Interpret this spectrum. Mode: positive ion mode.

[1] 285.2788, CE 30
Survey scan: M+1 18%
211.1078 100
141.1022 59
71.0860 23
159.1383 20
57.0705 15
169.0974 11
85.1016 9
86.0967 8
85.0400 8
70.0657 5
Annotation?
Tentative composition C18H37O2+. Much of the strong signal is not assigned to this ion. RT 3.8 min.

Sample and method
Mass spectrometer: Thermo Scientific Q Exactive Plus
Accession: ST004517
